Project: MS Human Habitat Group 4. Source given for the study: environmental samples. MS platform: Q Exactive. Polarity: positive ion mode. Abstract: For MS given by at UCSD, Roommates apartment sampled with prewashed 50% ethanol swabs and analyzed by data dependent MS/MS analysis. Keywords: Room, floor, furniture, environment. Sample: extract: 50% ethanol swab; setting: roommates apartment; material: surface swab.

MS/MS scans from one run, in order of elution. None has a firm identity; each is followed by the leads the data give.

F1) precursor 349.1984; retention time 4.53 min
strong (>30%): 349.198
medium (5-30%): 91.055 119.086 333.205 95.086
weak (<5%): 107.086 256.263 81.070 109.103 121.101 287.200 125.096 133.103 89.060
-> C18H30NaO5+; most likely C18H30O5 as [M+Na]+. No structure assigned. This ion alone may not settle the call. Estimated probability 0.78.
Peak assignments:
349.198 C18H30NaO5+ (precursor)
125.096 C8H13O+
121.101 C9H13+
119.086 C9H11+
107.086 C8H11+
95.086 C7H11+
91.055 C7H7+
81.070 C6H9+

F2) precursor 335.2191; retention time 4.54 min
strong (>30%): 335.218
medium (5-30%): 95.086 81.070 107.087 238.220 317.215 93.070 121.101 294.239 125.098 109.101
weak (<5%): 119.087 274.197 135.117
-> Ion formula probably C18H32NaO4+. Estimated probability 0.58.
Peak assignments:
335.218 C18H32NaO4+ (precursor)
135.117 C10H15+
121.101 C9H13+
109.101 C8H13+
95.086 C7H11+
93.070 C7H9+
81.070 C6H9+

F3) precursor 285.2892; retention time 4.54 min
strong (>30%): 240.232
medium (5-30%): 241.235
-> Losses from the precursor: C2H7N to 240.232. Formula candidates: C17H37N2O+, score 0.63. If right, neutral C17H36N2O, [M+H]+.

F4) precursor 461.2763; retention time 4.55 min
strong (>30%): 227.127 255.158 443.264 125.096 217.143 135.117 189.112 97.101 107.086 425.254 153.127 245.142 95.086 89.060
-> Ion formula probably C23H41O9+.
Peak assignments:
443.264 C23H39O8+ (H2O lost)
425.254 C23H37O7+ (2 H2O lost)
255.158 C14H23O4+
227.127 C12H19O4+
217.143 C11H21O4+
189.112 C9H17O4+
153.127 C10H17O+
135.117 C10H15+
125.096 C8H13O+
107.086 C8H11+
97.101 C7H13+
95.086 C7H11+
89.060 C4H9O2+

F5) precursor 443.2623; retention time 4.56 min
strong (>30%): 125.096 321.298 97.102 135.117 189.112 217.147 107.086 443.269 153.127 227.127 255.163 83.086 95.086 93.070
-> Small ions: 135.117 C10H15+, 125.096 C8H13O+, 107.086 C8H11+, 97.102 C7H13+, 95.086 C7H11+, 93.070 C7H9+, 83.086 C6H11+.

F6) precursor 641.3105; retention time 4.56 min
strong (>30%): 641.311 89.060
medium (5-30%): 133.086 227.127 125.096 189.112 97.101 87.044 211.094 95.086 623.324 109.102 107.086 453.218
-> Ion formula probably C30H50NaO13+. This ion alone may not settle the call. Estimated probability 0.62.
Peak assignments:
641.311 C30H50NaO13+ (precursor)
227.127 C12H19O4+
211.094 C9H16NaO4+
189.112 C9H17O4+
125.096 C8H13O+
109.102 C8H13+
107.086 C8H11+
97.101 C7H13+
95.086 C7H11+
89.060 C4H9O2+
87.044 C4H7O2+

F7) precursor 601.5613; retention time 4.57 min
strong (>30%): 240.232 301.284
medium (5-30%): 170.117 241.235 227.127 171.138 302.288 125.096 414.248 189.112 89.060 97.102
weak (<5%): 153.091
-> Ion formula probably C34H73N4O4+. Estimated probability 0.78.
Peak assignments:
301.284 C17H37N2O2+
240.232 C15H30NO+
227.127 C12H19O4+
189.112 C9H17O4+
171.138 C10H19O2+
170.117 C9H16NO2+
153.091 C9H13O2+
125.096 C8H13O+
97.102 C7H13+
Chance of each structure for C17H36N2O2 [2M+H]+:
lauramidopropyl dimethylamine oxide, CCCCCCCCCCCC(=O)NCCC[N+](C)(C)[O-] 0.30
something else 0.70

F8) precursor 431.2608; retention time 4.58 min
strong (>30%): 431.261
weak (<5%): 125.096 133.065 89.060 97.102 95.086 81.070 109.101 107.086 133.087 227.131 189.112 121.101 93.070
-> C20H40NaO8+; most likely C20H40O8 as [M+Na]+. No structure assigned. This ion alone may not settle the call. Estimated probability 0.79.
Peak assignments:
431.261 C20H40NaO8+ (precursor)
189.112 C9H17O4+
133.065 C9H9O+
125.096 C8H13O+
121.101 C9H13+
109.101 C8H13+
107.086 C8H11+
97.102 C7H13+
95.086 C7H11+
93.070 C7H9+
89.060 C4H9O2+
81.070 C6H9+

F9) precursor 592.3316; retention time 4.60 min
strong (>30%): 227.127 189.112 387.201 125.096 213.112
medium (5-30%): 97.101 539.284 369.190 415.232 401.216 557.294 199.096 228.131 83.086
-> Ion formula probably C28H50NO12+.
Peak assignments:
557.294 C28H45O11+ (H2O + NH3 lost)
539.284 C28H43O10+ (2 H2O + NH3 lost)
415.232 C21H35O8+
401.216 C20H33O8+
387.201 C19H31O8+
369.190 C19H29O7+
227.127 C12H19O4+
213.112 C11H17O4+
199.096 C10H15O4+
189.112 C9H17O4+
125.096 C8H13O+
97.101 C7H13+
83.086 C6H11+

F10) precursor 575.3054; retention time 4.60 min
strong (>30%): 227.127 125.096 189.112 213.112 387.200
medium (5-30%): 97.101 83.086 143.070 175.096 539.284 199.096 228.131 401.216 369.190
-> Ion formula probably C28H47O12+.
Peak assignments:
539.284 C28H43O10+ (2 H2O lost)
401.216 C20H33O8+
387.200 C19H31O8+
369.190 C19H29O7+
227.127 C12H19O4+
213.112 C11H17O4+
199.096 C10H15O4+
189.112 C9H17O4+
175.096 C8H15O4+
143.070 C7H11O3+
125.096 C8H13O+
97.101 C7H13+
83.086 C6H11+

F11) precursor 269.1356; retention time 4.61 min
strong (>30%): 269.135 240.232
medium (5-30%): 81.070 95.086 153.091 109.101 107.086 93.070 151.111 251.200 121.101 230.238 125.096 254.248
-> Ion formula probably C12H22NaO5+. Estimated probability 0.56.
Peak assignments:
269.135 C12H22NaO5+ (precursor)
153.091 C9H13O2+
151.111 C10H15O+
125.096 C8H13O+
121.101 C9H13+
109.101 C8H13+
107.086 C8H11+
95.086 C7H11+
93.070 C7H9+
81.070 C6H9+

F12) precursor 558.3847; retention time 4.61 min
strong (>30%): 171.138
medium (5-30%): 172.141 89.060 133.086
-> Likely CCCCCCCC(=O)OCCOCCOCCOCCOCCOCCOCCOCCOCCO (C26H52O11, [M+NH4]+). Class: Fatty Acyls. Estimated probability 0.74.
Peak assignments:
171.138 C10H19O2+
89.060 C4H9O2+
Chance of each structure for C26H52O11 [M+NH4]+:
CCCCCCCC(=O)OCCOCCOCCOCCOCCOCCOCCOCCOCCO 0.74
CCCCC(CC)C(=O)OCCOCCOCCOCCOCCOCCOCCOCCOCCO 0.05
something else 0.21

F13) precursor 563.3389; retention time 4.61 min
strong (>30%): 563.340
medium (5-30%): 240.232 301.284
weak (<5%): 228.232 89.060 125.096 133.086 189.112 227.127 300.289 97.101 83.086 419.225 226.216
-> Ion formula C26H52NaO11+; adduct and structure open. This ion alone may not settle the call.

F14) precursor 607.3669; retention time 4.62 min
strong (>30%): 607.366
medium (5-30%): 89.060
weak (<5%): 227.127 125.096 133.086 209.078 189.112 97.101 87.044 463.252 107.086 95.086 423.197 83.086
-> Small ions: 125.096 C8H13O+, 107.086 C8H11+, 97.101 C7H13+, 95.086 C7H11+, 89.060 C4H9O2+, 87.044 C4H7O2+, 83.086 C6H11+.

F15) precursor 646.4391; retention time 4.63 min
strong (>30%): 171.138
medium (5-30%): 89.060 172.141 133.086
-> [M+NH4]+ of C30H60O13; best candidate, uncertain: CCCCCCCC(=O)OCCOCCOCCOCCOCCOCCOCCOCCOCCOCCOCCO. Class: Fatty Acyls. A better scan would help confirm this. Estimated probability 0.63.
Peak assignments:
171.138 C10H19O2+
89.060 C4H9O2+
Chance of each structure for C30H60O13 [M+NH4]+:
CCCCCCCC(=O)OCCOCCOCCOCCOCCOCCOCCOCCOCCOCCOCCO 0.63
CCCCC(CC)C(=O)OCCOCCOCCOCCOCCOCCOCCOCCOCCOCCOCCO 0.06
something else 0.31

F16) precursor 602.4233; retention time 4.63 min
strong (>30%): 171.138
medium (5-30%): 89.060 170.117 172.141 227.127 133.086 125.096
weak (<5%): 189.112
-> Small ions: 125.096 C8H13O+, 89.060 C4H9O2+. Formula candidates: C32H60NO9+, score 0.14.

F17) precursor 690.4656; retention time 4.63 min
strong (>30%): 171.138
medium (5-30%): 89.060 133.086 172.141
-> Likely CCCCCCCC(=O)OCCOCCOCCOCCOCCOCCOCCOCCOCCOCCOCCOCCO (C32H64O14, [M+NH4]+). Class: Fatty Acyls. Estimated probability 0.76.
Peak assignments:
171.138 C10H19O2+
89.060 C4H9O2+
Chance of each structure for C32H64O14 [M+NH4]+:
CCCCCCCC(=O)OCCOCCOCCOCCOCCOCCOCCOCCOCCOCCOCCOCCO 0.76
something else 0.24

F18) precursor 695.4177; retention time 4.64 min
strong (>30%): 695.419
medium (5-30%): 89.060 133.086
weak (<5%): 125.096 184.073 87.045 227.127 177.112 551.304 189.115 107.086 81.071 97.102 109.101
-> Likely CCCCCCCC(=O)OCCOCCOCCOCCOCCOCCOCCOCCOCCOCCOCCOCCO (C32H64O14, [M+Na]+). This ion alone may not settle the call. Estimated probability 0.73.
Peak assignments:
695.419 C32H64NaO14+ (precursor)
551.304 C24H48NaO12+
227.127 C12H19O4+
184.073 C9H12O4+•
177.112 C8H17O4+
125.096 C8H13O+
109.101 C8H13+
107.086 C8H11+
97.102 C7H13+
89.060 C4H9O2+
87.045 C4H7O2+

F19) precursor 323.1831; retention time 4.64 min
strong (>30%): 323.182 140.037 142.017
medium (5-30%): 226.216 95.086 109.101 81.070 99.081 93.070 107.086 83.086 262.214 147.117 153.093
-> C16H28NaO5+; most likely C16H28O5 as [M+Na]+. No structure assigned.

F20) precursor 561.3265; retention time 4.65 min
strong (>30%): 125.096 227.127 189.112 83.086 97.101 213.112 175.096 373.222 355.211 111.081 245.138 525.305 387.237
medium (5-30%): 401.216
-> Ion formula probably C28H49O11+.
Peak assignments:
525.305 C28H45O9+ (2 H2O lost)
401.216 C20H33O8+
387.237 C20H35O7+
373.222 C19H33O7+
355.211 C19H31O6+
245.138 C12H21O5+
227.127 C12H19O4+
213.112 C11H17O4+
189.112 C9H17O4+
175.096 C8H15O4+
125.096 C8H13O+
111.081 C7H11O+
97.101 C7H13+
83.086 C6H11+

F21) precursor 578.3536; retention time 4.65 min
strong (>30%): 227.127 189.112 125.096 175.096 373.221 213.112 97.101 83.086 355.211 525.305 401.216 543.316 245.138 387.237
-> Ion formula probably C28H52NO11+.
Peak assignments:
543.316 C28H47O10+ (H2O + NH3 lost)
525.305 C28H45O9+ (2 H2O + NH3 lost)
401.216 C20H33O8+
387.237 C20H35O7+
373.221 C19H33O7+
355.211 C19H31O6+
245.138 C12H21O5+
227.127 C12H19O4+
213.112 C11H17O4+
189.112 C9H17O4+
175.096 C8H15O4+
125.096 C8H13O+
97.101 C7H13+
83.086 C6H11+

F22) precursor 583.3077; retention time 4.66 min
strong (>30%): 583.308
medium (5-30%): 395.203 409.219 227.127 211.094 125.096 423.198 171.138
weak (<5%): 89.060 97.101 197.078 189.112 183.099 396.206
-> Ion formula probably C28H48NaO11+. Estimated probability 0.57.
Peak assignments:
583.308 C28H48NaO11+ (precursor)
423.198 C20H32NaO8+
409.219 C20H34NaO7+
395.203 C19H32NaO7+
227.127 C12H19O4+
211.094 C9H16NaO4+
197.078 C8H14NaO4+
189.112 C9H17O4+
183.099 C8H16NaO3+
171.138 C10H19O2+
125.096 C8H13O+
97.101 C7H13+
89.060 C4H9O2+

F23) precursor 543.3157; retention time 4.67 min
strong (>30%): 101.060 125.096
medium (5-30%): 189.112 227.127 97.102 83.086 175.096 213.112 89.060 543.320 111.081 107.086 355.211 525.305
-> Ion formula probably C28H47O10+. Estimated probability 0.88.
Peak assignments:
543.320 C28H47O10+ (precursor)
525.305 C28H45O9+ (H2O lost)
355.211 C19H31O6+
227.127 C12H19O4+
213.112 C11H17O4+
189.112 C9H17O4+
175.096 C8H15O4+
125.096 C8H13O+
111.081 C7H11O+
107.086 C8H11+
101.060 C5H9O2+
97.102 C7H13+
89.060 C4H9O2+
83.086 C6H11+

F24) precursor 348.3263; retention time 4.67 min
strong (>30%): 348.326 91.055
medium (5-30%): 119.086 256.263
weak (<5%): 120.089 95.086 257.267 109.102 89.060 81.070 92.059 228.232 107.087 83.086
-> C23H42NO+; most likely C23H42NO as [M]+. No structure assigned. Class: Benzene and substituted derivatives. Estimated probability 0.76.
Peak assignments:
348.326 C23H42NO+ (precursor)
256.263 C16H34NO+ (C7H8 lost)
228.232 C14H30NO+
119.086 C9H11+
109.102 C8H13+
95.086 C7H11+
91.055 C7H7+
83.086 C6H11+
81.070 C6H9+

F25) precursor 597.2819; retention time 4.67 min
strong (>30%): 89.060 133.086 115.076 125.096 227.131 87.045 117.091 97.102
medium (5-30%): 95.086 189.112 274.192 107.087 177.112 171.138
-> Small ions: 125.096 C8H13O+, 117.091 C6H13O2+, 115.076 C6H11O2+, 97.102 C7H13+, 95.086 C7H11+, 89.060 C4H9O2+, 87.045 C4H7O2+.

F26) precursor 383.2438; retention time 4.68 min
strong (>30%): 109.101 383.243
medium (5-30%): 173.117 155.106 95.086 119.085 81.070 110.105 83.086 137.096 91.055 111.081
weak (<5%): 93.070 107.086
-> Ion formula probably C21H35O6+. Estimated probability 0.73.
Peak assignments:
383.243 C21H35O6+ (precursor)
173.117 C9H17O3+
155.106 C9H15O2+
137.096 C9H13O+
119.085 C9H11+
111.081 C7H11O+
109.101 C8H13+
107.086 C8H11+
95.086 C7H11+
93.070 C7H9+
91.055 C7H7+
83.086 C6H11+
81.070 C6H9+

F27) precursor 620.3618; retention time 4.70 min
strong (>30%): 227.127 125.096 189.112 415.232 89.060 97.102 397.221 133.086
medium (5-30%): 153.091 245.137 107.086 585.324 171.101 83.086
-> Ion formula probably C30H54NO12+.
Peak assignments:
415.232 C21H35O8+
397.221 C21H33O7+
245.137 C12H21O5+
227.127 C12H19O4+
189.112 C9H17O4+
171.101 C9H15O3+
153.091 C9H13O2+
125.096 C8H13O+
107.086 C8H11+
97.102 C7H13+
89.060 C4H9O2+
83.086 C6H11+

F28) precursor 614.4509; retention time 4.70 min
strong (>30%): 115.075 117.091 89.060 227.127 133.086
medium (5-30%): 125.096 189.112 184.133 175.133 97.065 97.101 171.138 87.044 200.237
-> Small ions: 125.096 C8H13O+, 117.091 C6H13O2+, 115.075 C6H11O2+, 97.101 C7H13+, 97.065 C6H9O+, 89.060 C4H9O2+, 87.044 C4H7O2+.

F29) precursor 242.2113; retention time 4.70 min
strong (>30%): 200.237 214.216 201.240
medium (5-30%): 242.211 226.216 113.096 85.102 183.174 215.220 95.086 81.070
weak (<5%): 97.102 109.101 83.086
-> Ion formula C14H28NO2+; adduct and structure open.
